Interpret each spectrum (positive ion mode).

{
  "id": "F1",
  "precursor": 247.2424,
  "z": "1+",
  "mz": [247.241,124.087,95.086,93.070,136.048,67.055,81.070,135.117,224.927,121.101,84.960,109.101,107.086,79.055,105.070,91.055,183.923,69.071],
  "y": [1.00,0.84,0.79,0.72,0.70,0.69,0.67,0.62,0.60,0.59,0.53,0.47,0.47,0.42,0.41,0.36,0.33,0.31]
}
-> Low-mass fragments fit 135.117 C10H15+, 121.101 C9H13+, 109.101 C8H13+, 107.086 C8H11+, 105.070 C8H9+, 95.086 C7H11+, 93.070 C7H9+, 91.055 C7H7+, 81.070 C6H9+, 79.055 C6H7+, 69.071 C5H9+, 67.055 C5H7+. Possible markers: 91.055 (benzyl or tropylium). RT 386 s.

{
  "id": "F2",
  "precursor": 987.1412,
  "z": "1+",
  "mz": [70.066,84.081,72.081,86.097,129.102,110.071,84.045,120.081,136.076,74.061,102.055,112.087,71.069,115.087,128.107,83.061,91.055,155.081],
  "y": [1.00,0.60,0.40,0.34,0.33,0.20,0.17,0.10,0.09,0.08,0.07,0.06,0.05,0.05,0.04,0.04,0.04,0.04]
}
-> Low-mass fragments fit 136.076 C8H10NO+, 120.081 C8H10N+, 112.087 C5H10N3+, 110.071 C5H8N3+, 102.055 C4H8NO2+, 86.097 C5H12N+, 84.081 C5H10N+, 84.045 C4H6NO+, 74.061 C3H8NO+, 72.081 C4H10N+, 70.066 C4H8N+. Possible markers: 110.071 (histidine immonium), 86.097 (leucine or isoleucine immonium), 84.081 (lysine or pipecolate immonium). RT 367 s.

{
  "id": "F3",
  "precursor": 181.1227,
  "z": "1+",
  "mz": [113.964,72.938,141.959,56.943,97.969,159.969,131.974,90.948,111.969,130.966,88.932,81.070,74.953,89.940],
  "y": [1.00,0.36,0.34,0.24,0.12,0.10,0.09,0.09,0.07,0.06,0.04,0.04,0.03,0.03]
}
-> Ion formula probably C11H17O2+. The call may need more than this one scan. Much of the strong signal is not assigned to this ion. RT 404 s.

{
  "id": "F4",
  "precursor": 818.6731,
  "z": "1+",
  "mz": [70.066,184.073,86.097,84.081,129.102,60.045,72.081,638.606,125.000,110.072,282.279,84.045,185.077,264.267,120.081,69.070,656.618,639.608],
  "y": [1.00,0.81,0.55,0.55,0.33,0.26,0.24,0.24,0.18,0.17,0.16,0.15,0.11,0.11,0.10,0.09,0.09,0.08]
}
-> Low-mass fragments fit 120.081 C8H10N+, 110.072 C5H8N3+, 86.097 C5H12N+, 84.081 C5H10N+, 84.045 C4H6NO+, 72.081 C4H10N+, 70.066 C4H8N+, 69.070 C5H9+, 60.045 C2H6NO+. Possible markers: 110.072 (histidine immonium), 84.081 (lysine or pipecolate immonium), 70.066 (proline immonium). RT 360 s.

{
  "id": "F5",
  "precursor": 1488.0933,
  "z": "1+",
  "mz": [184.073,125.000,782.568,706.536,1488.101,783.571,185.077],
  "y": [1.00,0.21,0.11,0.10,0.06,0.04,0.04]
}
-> Ion formula probably C82H157N2O16P2+. RT 231 s.
Fragment ions: 125.000 = C2H6O4P+; 184.073 = C5H15NO4P+; 1488.101 = C82H157N2O16P2+ (precursor)

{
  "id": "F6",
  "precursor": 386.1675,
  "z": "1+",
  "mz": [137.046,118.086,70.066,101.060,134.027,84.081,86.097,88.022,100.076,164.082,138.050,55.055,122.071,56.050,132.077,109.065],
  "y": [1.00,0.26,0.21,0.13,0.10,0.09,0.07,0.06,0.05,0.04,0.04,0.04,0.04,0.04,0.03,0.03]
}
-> Low-mass fragments fit 118.086 C5H12NO2+, 101.060 C5H9O2+, 86.097 C5H12N+, 84.081 C5H10N+, 70.066 C4H8N+. Possible markers: 70.066 (proline immonium). RT 28 s.

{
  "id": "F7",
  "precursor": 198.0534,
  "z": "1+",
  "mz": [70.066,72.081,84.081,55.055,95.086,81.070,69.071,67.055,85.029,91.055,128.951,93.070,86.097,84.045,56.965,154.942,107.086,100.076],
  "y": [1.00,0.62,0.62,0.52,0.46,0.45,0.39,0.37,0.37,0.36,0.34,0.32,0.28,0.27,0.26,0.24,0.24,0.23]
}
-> Losses from the precursor: H3PO4 to 100.076. Low-mass fragments fit 100.076 C5H10NO+, 91.055 C7H7+, 86.097 C5H12N+, 84.081 C5H10N+, 84.045 C4H6NO+, 72.081 C4H10N+, 70.066 C4H8N+, 67.055 C5H7+, 55.055 C4H7+. Possible markers: 91.055 (benzyl or tropylium), 86.097 (leucine or isoleucine immonium), 84.081 (lysine or pipecolate immonium). RT 40 s.

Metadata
Source: Mus musculus
MS platform: Q Exactive Plus
This injection: material: large intestine tissue; treatment: vehicle; time: 10 days of treatment; health: acute Chagas disease (T. cruzi infected); intestine segment position: C
Dataset: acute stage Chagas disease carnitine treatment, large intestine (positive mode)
